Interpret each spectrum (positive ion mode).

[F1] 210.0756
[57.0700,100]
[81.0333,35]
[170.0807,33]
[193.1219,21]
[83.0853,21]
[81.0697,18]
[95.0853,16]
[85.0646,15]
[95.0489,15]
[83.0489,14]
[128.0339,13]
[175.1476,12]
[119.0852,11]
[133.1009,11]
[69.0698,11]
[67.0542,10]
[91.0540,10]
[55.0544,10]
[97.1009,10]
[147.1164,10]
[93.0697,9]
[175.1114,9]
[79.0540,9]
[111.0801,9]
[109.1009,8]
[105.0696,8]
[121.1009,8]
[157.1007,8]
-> Tentative composition C10H12NO4+. RT = 0.1 min.
Peak formulas, by exact mass: 128.0339 C5H6NO3+ (C5H6O lost); 119.0852 C9H11+ (CHNO4 lost); 111.0801 C7H11O+ (C3HNO3 lost); 105.0696 C8H9+ (C2H3NO4 lost); 95.0853 C7H11+ (C3HNO4 lost); 95.0489 C6H7O+ (C4H5NO3 lost); 93.0697 C7H9+ (C3H3NO4 lost); 91.0540 C7H7+ (C3H5NO4 lost); 85.0646 C5H9O+ (C5H3NO3 lost); 83.0489 C5H7O+ (C5H5NO3 lost); 81.0697 C6H9+ (C4H3NO4 lost); 81.0333 C5H5O+ (C5H7NO3 lost); 79.0540 C6H7+ (C4H5NO4 lost); 69.0698 C5H9+ (C5H3NO4 lost); 67.0542 C5H7+ (C5H5NO4 lost); 57.0700 C4H9+ (C6H3NO4 lost); 55.0544 C4H7+ (C6H5NO4 lost)

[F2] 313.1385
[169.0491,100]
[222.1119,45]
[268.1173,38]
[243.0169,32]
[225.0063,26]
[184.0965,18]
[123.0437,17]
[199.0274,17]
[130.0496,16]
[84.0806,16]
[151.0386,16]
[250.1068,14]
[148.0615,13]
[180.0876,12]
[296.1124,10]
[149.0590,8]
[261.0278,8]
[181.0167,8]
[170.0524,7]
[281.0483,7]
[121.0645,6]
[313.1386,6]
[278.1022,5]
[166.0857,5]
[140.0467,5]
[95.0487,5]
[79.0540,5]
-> Tentative composition C14H21N2O6+. RT = 0.7 min.
Peak formulas, by exact mass: 313.1386 C14H21N2O6+ (precursor); 296.1124 C14H18NO6+ (NH3 lost); 278.1022 C14H16NO5+ (H2O + NH3 lost); 268.1173 C13H18NO5+ (CH3NO lost); 250.1068 C13H16NO4+ (CH5NO2 lost); 222.1119 C12H16NO3+ (C2H5NO3 lost); 184.0965 C9H14NO3+ (C5H7NO3 lost); 169.0491 C8H9O4+ (C6H12N2O2 lost); 166.0857 C9H12NO2+ (C5H9NO4 lost); 151.0386 C8H7O3+ (C6H14N2O3 lost); 149.0590 C9H9O2+ (C5H12N2O4 lost); 130.0496 C5H8NO3+ (C9H13NO3 lost); 123.0437 C7H7O2+ (C7H14N2O4 lost); 121.0645 C8H9O+ (C6H12N2O5 lost); 95.0487 C6H7O+; 84.0806 C5H10N+; 79.0540 C6H7+

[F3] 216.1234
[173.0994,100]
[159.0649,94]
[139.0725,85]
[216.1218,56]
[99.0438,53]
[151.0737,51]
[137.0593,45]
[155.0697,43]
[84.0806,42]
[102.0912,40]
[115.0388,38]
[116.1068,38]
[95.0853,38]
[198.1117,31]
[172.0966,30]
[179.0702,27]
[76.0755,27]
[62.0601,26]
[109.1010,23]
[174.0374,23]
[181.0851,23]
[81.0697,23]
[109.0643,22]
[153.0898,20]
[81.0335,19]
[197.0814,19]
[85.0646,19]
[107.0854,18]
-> Tentative composition C10H18NO4+. RT = 1.1 min.
Peak formulas, by exact mass: 216.1218 C10H18NO4+ (precursor); 198.1117 C10H16NO3+ (H2O lost); 181.0851 C10H13O3+ (H2O + NH3 lost); 172.0966 C8H14NO3+ (C2H4O lost); 159.0649 C7H11O4+ (C3H7N lost); 155.0697 C8H11O3+ (C2H7NO lost); 153.0898 C9H13O2+ (CH5NO2 lost); 137.0593 C8H9O2+ (C2H9NO2 lost); 115.0388 C5H7O3+ (C5H11NO lost); 109.1010 C8H13+ (C2H5NO4 lost); 109.0643 C7H9O+ (C3H9NO3 lost); 107.0854 C8H11+ (C2H7NO4 lost); 99.0438 C5H7O2+ (C5H11NO2 lost); 95.0853 C7H11+ (C3H7NO4 lost); 85.0646 C5H9O+ (C5H9NO3 lost); 81.0697 C6H9+ (C4H9NO4 lost); 81.0335 C5H5O+ (C5H13NO3 lost)

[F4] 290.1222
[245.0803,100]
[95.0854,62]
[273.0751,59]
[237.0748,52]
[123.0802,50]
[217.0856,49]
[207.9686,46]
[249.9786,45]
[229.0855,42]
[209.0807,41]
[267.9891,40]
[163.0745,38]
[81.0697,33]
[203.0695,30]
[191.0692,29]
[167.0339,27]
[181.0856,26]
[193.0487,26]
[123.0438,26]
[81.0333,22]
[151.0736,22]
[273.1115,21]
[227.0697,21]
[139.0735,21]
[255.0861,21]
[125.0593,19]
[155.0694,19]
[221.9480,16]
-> Mass differences fit H2O + NH3 to 255.0861. Small ions: 125.0593 C7H9O2+, 123.0802 C8H11O+, 123.0438 C7H7O2+, 95.0854 C7H11+, 81.0697 C6H9+, 81.0333 C5H5O+. No confident formula. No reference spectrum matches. RT = 1.2 min

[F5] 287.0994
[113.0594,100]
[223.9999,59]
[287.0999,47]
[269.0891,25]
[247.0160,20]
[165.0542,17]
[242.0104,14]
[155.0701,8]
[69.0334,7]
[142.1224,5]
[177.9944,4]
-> Tentative composition C13H16N2NaO4+. Class: Benzene and substituted derivatives. RT = 1.3 min.
Ranked candidates for C13H16N2O4 [M+Na]+: 31% 2-(2-methylprop-2-enoyloxy)ethyl 3,5-diaminobenzoate, C=C(C)C(=O)OCCOC(=O)c1cc(N)cc(N)c1; 69% not listed
Peak formulas, by exact mass: 287.0999 C13H16N2NaO4+ (precursor); 269.0891 C13H14N2NaO3+ (H2O lost); 165.0542 C9H9O3+ (C4H7N2NaO lost); 155.0701 C8H11O3+ (C5H5N2NaO lost); 113.0594 C6H9O2+ (C7H7N2NaO2 lost); 69.0334 C4H5O+

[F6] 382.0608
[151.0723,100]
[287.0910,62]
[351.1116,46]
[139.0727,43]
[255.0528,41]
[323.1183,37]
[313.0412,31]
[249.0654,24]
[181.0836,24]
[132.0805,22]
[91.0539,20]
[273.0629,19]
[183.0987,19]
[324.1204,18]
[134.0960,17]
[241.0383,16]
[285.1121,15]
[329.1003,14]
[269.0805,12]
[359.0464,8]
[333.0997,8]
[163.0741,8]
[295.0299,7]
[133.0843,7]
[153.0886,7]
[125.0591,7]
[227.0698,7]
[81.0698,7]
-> Small ions: 134.0960 C9H12N+, 132.0805 C9H10N+, 125.0591 C7H9O2+, 91.0539 C7H7+, 81.0698 C6H9+. Commonly read as 91.0539 (benzyl or tropylium), though other structures fit. No confident formula. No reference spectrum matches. RT = 2.4 min

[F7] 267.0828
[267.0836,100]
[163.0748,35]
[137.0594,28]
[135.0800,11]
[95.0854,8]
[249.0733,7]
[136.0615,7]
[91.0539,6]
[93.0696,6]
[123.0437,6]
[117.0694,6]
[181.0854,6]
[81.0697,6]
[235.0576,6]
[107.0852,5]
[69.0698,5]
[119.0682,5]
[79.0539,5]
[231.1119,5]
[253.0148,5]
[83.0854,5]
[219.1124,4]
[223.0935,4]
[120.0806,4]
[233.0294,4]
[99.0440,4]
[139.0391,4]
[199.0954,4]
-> Mass differences fit H2O to 249.0733, CH4O to 235.0576, CO2 to 223.0935. Small ions: 139.0391 C7H7O3+, 137.0594 C8H9O2+, 136.0615 C5H6N5+, 135.0800 C9H11O+, 123.0437 C7H7O2+, 117.0694 C9H9+, 107.0852 C8H11+, 99.0440 C5H7O2+, 95.0854 C7H11+, 93.0696 C7H9+, 91.0539 C7H7+, 83.0854 C6H11+, 81.0697 C6H9+, 79.0539 C6H7+, 69.0698 C5H9+. Commonly read as 136.0615 (protonated adenine), 91.0539 (benzyl or tropylium), though other structures fit. Formula candidates: C11H16NaO6+ (score 0.30, explains 83%). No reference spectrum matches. RT = 2.5 min

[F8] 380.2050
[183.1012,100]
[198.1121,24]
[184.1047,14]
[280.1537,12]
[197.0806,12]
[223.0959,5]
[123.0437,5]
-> Small ions: 123.0437 C7H7O2+. Formula candidates: C20H30NO6+ (score 0.23, explains 84%). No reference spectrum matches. RT = 2.9 min

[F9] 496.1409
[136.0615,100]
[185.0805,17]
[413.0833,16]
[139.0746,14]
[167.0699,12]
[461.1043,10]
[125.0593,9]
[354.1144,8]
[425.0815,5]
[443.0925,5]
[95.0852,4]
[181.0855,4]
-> Mass differences fit H2O + NH3 to 461.1043. Small ions: 136.0615 C5H6N5+, 125.0593 C7H9O2+. Commonly read as 136.0615 (protonated adenine), though other structures fit. No confident formula. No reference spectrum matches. RT = 3.1 min

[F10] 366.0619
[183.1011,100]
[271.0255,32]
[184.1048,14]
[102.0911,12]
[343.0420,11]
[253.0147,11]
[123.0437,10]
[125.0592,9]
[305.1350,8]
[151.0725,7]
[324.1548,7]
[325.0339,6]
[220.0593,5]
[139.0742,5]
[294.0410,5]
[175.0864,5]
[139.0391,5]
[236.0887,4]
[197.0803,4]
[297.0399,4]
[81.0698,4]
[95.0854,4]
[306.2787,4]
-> Small ions: 125.0592 C7H9O2+, 123.0437 C7H7O2+, 102.0911 C5H12NO+. No confident formula. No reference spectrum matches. RT = 3.1 min

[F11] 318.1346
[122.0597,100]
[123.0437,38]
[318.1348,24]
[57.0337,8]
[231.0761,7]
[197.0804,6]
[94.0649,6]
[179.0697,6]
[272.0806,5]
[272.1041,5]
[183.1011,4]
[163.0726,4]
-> Small ions: 123.0437 C7H7O2+, 122.0597 C7H8NO+, 94.0649 C6H8N+, 57.0337 C3H5O+. No confident formula. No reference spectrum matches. RT = 3.3 min

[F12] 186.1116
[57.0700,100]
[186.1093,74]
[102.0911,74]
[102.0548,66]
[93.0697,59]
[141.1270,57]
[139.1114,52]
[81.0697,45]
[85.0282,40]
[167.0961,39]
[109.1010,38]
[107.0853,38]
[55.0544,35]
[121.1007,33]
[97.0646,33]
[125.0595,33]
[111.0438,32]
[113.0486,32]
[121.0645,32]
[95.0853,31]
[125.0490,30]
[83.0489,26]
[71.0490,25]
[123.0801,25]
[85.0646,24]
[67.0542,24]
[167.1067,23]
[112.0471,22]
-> Tentative composition C9H16NO3+. A better scan would help confirm this. RT = 3.8 min.
Peak formulas, by exact mass: 125.0595 C7H9O2+ (C2H7NO lost); 123.0801 C8H11O+ (CH5NO2 lost); 121.0645 C8H9O+ (CH7NO2 lost); 111.0438 C6H7O2+ (C3H9NO lost); 109.1010 C8H13+ (CH3NO3 lost); 107.0853 C8H11+ (CH5NO3 lost); 102.0911 C5H12NO+ (C4H4O2 lost); 102.0548 C4H8NO2+ (C5H8O lost); 97.0646 C6H9O+ (C3H7NO2 lost); 95.0853 C7H11+ (C2H5NO3 lost); 93.0697 C7H9+ (C2H7NO3 lost); 85.0646 C5H9O+ (C4H7NO2 lost); 85.0282 C4H5O2+ (C5H11NO lost); 83.0489 C5H7O+ (C4H9NO2 lost); 81.0697 C6H9+ (C3H7NO3 lost); 71.0490 C4H7O+ (C5H9NO2 lost); 67.0542 C5H7+ (C4H9NO3 lost); 57.0700 C4H9+ (C5H7NO3 lost); 55.0544 C4H7+ (C5H9NO3 lost)

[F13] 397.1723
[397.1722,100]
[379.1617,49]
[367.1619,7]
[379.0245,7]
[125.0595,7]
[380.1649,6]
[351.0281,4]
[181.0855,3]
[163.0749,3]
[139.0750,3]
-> Tentative composition C20H26N2NaO5+. RT = 3.8 min.
Peak formulas, by exact mass: 397.1722 C20H26N2NaO5+ (precursor); 379.1617 C20H24N2NaO4+ (H2O lost); 367.1619 C19H24N2NaO4+ (CH2O lost); 181.0855 C10H13O3+; 163.0749 C10H11O2+; 139.0750 C8H11O2+; 125.0595 C7H9O2+

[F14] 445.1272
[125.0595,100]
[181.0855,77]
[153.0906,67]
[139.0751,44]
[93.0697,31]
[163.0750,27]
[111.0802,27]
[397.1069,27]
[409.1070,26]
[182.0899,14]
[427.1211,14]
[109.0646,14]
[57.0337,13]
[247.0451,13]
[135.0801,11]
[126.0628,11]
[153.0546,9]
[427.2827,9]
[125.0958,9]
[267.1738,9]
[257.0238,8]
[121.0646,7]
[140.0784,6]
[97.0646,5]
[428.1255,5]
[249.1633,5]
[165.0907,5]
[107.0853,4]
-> Mass differences fit 2 H2O to 409.1070. Formula candidates: C26H21O7+ (score 0.76, explains 79%). Assuming C26H21O7+: peaks explained: 409.1070 C26H17O5+, 397.1069 C25H17O5+, 181.0855 C10H13O3+, 165.0907 C10H13O2+, 163.0750 C10H11O2+, 153.0546 C8H9O3+, 139.0751 C8H11O2+, 135.0801 C9H11O+, 125.0595 C7H9O2+, 121.0646 C8H9O+, 111.0802 C7H11O+, 109.0646 C7H9O+, 107.0853 C8H11+, 97.0646 C6H9O+, 93.0697 C7H9+, 57.0337 C3H5O+. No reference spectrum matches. RT = 4.1 min

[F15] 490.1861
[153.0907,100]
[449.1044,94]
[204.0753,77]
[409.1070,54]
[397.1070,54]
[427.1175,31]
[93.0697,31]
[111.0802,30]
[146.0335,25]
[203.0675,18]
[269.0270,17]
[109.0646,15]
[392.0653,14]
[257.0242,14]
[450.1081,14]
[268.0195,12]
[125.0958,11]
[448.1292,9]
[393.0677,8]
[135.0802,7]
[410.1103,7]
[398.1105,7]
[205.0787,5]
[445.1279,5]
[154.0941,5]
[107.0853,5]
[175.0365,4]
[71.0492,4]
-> Small ions: 153.0907 C9H13O2+, 135.0802 C9H11O+, 125.0958 C8H13O+, 111.0802 C7H11O+, 109.0646 C7H9O+, 93.0697 C7H9+. No confident formula. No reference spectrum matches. RT = 4.1 min

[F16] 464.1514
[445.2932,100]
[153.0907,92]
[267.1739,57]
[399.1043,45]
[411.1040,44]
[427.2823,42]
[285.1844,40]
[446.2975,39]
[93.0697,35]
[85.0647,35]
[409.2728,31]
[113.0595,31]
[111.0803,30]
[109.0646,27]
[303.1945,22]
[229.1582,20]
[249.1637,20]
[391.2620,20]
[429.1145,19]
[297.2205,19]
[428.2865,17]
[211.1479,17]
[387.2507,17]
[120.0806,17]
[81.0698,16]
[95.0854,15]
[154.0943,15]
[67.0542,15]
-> Mass differences fit H2O + NH3 to 429.1145. Small ions: 153.0907 C9H13O2+, 120.0806 C8H10N+, 113.0595 C6H9O2+, 111.0803 C7H11O+, 109.0646 C7H9O+, 95.0854 C7H11+, 93.0697 C7H9+, 85.0647 C5H9O+, 81.0698 C6H9+, 67.0542 C5H7+. Commonly read as 120.0806 (phenylalanine immonium), though other structures fit. No confident formula. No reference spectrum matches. RT = 4.1 min

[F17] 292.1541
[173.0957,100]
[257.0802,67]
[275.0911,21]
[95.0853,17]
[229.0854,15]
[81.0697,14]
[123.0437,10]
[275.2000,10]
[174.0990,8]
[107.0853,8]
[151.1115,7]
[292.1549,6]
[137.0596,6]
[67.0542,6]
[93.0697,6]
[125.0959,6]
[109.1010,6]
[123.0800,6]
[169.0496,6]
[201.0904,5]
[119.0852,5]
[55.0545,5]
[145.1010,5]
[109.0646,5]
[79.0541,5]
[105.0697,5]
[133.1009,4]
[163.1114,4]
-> Tentative composition C16H22NO4+. A better scan would help confirm this. RT = 4.6 min.
Peak formulas, by exact mass: 292.1549 C16H22NO4+ (precursor); 229.0854 C14H13O3+ (C2H9NO lost); 201.0904 C13H13O2+ (C3H9NO2 lost); 173.0957 C12H13O+ (C4H9NO3 lost); 169.0496 C8H9O4+ (C8H13N lost); 163.1114 C11H15O+ (C5H7NO3 lost); 151.1115 C10H15O+ (C6H7NO3 lost); 145.1010 C11H13+ (C5H9NO4 lost); 137.0596 C8H9O2+ (C8H13NO2 lost); 133.1009 C10H13+ (C6H9NO4 lost); 125.0959 C8H13O+ (C8H9NO3 lost); 123.0800 C8H11O+ (C8H11NO3 lost); 123.0437 C7H7O2+ (C9H15NO2 lost); 119.0852 C9H11+ (C7H11NO4 lost); 109.1010 C8H13+ (C8H9NO4 lost); 109.0646 C7H9O+ (C9H13NO3 lost); 107.0853 C8H11+ (C8H11NO4 lost); 105.0697 C8H9+ (C8H13NO4 lost); 95.0853 C7H11+ (C9H11NO4 lost); 93.0697 C7H9+ (C9H13NO4 lost); 81.0697 C6H9+; 79.0541 C6H7+; 67.0542 C5H7+; 55.0545 C4H7+

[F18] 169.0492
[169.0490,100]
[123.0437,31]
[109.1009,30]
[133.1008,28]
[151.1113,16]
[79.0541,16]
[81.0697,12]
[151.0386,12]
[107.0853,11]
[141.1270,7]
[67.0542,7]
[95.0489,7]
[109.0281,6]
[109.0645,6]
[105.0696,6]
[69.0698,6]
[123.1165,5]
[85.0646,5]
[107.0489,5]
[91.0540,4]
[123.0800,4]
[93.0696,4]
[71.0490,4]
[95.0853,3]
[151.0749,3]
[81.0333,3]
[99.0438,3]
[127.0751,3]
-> C8H9O4+; most likely C8H8O4 as [M+H]+. No structure assigned. RT = 4.7 min.
Ranked candidates for C8H8O4 [M+H]+: 13% Norcantharidin, O=C1OC(=O)C2C3CCC(O3)C12; 87% not listed
Peak formulas, by exact mass: 169.0490 C8H9O4+ (precursor); 151.0386 C8H7O3+ (H2O lost); 123.0437 C7H7O2+ (CH2O2 lost); 109.0281 C6H5O2+ (C2H4O2 lost); 107.0489 C7H7O+ (CH2O3 lost); 99.0438 C5H7O2+ (C3H2O2 lost); 95.0489 C6H7O+ (C2H2O3 lost); 91.0540 C7H7+ (CH2O4 lost); 85.0646 C5H9O+ (C3O3 lost); 81.0697 C6H9+ (C2O4 lost); 81.0333 C5H5O+ (C3H4O3 lost); 79.0541 C6H7+ (C2H2O4 lost); 71.0490 C4H7O+ (C4H2O3 lost); 69.0698 C5H9+ (C3O4 lost); 67.0542 C5H7+ (C3H2O4 lost)

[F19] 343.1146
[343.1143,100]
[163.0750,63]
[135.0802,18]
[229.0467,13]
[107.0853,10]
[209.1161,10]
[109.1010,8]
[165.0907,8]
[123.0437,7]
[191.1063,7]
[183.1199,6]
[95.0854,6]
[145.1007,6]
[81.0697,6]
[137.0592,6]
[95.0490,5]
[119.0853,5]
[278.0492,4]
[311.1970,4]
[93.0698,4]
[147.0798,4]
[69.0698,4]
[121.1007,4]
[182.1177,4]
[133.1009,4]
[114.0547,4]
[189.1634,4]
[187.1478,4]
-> Tentative composition C17H20NaO6+. RT = 4.9 min.
Peak formulas, by exact mass: 343.1143 C17H20NaO6+ (precursor); 229.0467 C11H10NaO4+ (C6H10O2 lost); 209.1161 C12H17O3+ (C5H3NaO3 lost); 191.1063 C12H15O2+ (C5H5NaO4 lost); 187.1478 C14H19+ (C3HNaO6 lost); 165.0907 C10H13O2+ (C7H7NaO4 lost); 163.0750 C10H11O2+ (C7H9NaO4 lost); 147.0798 C10H11O+ (C7H9NaO5 lost); 145.1007 C11H13+ (C6H7NaO6 lost); 137.0592 C8H9O2+; 135.0802 C9H11O+; 133.1009 C10H13+; 123.0437 C7H7O2+; 119.0853 C9H11+; 109.1010 C8H13+; 107.0853 C8H11+; 95.0854 C7H11+; 95.0490 C6H7O+; 93.0698 C7H9+; 81.0697 C6H9+; 69.0698 C5H9+

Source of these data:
Sample origin: Alternaria
Acquired on: Q Exactive
Preparation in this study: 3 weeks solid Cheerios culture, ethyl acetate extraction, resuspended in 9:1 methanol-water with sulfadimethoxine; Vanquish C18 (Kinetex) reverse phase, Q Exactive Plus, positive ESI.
Extract: ethyl acetate
Time: 3 weeks
Material: fungal culture extract
Method: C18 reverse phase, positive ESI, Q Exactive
Study: Chemical and Genetic Fungal Diversity
